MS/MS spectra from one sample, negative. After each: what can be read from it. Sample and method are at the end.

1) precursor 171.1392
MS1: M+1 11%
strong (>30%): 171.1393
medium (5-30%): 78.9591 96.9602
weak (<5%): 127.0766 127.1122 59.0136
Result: Ion C10H19O2-, likely [M-H]- of C10H20O2; structure open. It comes off at 601 s. CE 40.

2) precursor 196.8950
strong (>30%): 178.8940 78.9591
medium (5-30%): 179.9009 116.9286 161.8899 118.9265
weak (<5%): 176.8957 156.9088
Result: Reads as inorganic or metal-containing ion. The spectrum may be mixed. It comes off at 601 s. CE 40.

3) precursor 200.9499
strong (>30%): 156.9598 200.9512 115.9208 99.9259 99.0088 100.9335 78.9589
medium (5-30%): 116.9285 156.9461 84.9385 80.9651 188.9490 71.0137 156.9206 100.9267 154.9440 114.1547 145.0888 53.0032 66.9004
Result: Reads as inorganic or metal-containing ion. The spectrum may be mixed. It comes off at 601 s. CE 40.

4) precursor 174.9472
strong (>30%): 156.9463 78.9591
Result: Reads as inorganic or metal-containing ion. The spectrum may be mixed. It comes off at 602 s. CE 40.

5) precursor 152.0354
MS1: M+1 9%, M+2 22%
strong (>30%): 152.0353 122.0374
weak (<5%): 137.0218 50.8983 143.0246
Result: Ion C7H6NO3-, likely [M-H]- of C7H7NO3; structure open. It comes off at 602 s. CE 40.

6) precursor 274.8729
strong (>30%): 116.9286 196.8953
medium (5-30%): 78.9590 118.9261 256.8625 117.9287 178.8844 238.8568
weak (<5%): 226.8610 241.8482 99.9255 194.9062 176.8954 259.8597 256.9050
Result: Reads as inorganic or metal-containing ion. The spectrum may be mixed. It comes off at 602 s. CE 40.

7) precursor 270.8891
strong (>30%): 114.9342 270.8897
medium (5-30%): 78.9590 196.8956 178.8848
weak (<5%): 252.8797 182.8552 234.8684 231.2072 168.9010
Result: Reads as inorganic or metal-containing ion. It comes off at 603 s. CE 40.

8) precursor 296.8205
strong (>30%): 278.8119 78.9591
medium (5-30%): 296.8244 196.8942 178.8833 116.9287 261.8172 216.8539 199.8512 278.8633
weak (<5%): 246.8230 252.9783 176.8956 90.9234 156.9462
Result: Reads as inorganic or metal-containing ion. It comes off at 603 s. CE 40.

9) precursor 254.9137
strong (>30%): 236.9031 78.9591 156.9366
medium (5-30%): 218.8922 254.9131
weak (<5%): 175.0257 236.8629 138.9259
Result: Reads as inorganic or metal-containing ion. The spectrum may be mixed. It comes off at 604 s. CE 40.

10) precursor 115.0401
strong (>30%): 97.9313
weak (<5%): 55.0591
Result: Composition C5H7O3-; not identified further. A better scan would help confirm this. The spectrum may be mixed. It comes off at 604 s. CE 40.

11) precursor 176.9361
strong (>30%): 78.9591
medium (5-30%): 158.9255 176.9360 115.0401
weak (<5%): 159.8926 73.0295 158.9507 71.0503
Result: Reads as inorganic or metal-containing ion. It comes off at 604 s. CE 40.

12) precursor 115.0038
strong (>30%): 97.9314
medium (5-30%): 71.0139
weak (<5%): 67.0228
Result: Composition C4H3O4-; not identified further. The spectrum may be mixed. It comes off at 605 s. CE 40.

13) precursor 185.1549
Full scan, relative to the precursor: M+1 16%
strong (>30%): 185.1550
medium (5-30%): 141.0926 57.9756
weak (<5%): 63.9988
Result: Ion C11H21O2-, likely [M-H]- of C11H22O2; structure open. It comes off at 605 s. CE 40.

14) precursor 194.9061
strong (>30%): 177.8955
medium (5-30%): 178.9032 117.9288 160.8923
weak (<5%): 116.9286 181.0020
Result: Reads as inorganic or metal-containing ion. It comes off at 605 s. CE 40.

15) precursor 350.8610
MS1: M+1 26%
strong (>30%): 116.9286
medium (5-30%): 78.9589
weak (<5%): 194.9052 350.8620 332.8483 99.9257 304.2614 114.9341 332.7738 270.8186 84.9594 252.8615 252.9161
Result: Reads as inorganic or metal-containing ion. It comes off at 605 s. CE 40.

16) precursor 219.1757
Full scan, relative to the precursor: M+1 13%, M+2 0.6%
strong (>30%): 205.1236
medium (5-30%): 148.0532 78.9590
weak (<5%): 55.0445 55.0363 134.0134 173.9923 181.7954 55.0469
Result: Ion formula probably C15H23O-. Some main peaks are unassigned, so the spectrum may be mixed. It comes off at 606 s. CE 40.

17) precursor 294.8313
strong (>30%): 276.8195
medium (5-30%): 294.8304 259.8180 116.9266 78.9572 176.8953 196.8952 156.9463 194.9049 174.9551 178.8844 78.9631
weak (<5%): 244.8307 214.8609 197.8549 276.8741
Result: Reads as inorganic or metal-containing ion. It comes off at 607 s. CE 40.

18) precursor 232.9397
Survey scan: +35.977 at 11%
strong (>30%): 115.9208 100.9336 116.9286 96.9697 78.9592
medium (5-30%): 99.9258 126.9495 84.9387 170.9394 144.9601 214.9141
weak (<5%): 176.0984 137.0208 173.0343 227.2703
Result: Reads as inorganic or metal-containing ion. It comes off at 607 s. CE 40.

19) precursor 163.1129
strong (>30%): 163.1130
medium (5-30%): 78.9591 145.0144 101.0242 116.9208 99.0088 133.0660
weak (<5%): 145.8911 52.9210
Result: Composition C11H15O-; not identified further. A better scan would help confirm this. The spectrum may be mixed. It comes off at 608 s. CE 40.

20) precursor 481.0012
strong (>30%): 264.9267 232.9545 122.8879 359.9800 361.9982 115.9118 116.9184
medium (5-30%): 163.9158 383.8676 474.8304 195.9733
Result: Reads as inorganic or metal-containing ion. It comes off at 608 s. CE 40.

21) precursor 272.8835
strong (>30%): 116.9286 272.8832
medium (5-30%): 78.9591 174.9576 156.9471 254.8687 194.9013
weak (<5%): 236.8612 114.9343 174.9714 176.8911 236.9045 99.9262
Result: Reads as inorganic or metal-containing ion. The spectrum may be mixed. It comes off at 609 s. CE 40.

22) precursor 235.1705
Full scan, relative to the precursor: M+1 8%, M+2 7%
strong (>30%): 220.1471 [C14H20O2-•]
medium (5-30%): 78.9590 235.1707 [C15H23O2- precursor] 205.1235 [C13H17O2- (loss of C2H6)] 190.8482 178.1003
weak (<5%): 216.9034 117.9189
Result: Tentatively 2,6-di-tert-butyl-4-methoxyphenol, COc1cc(C(C)(C)C)c(O)c(C(C)(C)C)c1 (C15H24O2, [M-H]-). It comes off at 609 s. CE 40.
Chance of each structure for C15H24O2 [M-H]-: 2,6-di-tert-butyl-4-methoxyphenol, COc1cc(C(C)(C)C)c(O)c(C(C)(C)C)c1: 0.51 | 2,5-Di-tert-butyl-4-methoxyphenol, COc1cc(C(C)(C)C)c(O)cc1C(C)(C)C: 0.17 | none of these: 0.32

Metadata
MS platform: Thermo Q Exactive HF-X Orbitrap
Run type: pooled QC
Method: negative ion data-dependent MS/MS
Sample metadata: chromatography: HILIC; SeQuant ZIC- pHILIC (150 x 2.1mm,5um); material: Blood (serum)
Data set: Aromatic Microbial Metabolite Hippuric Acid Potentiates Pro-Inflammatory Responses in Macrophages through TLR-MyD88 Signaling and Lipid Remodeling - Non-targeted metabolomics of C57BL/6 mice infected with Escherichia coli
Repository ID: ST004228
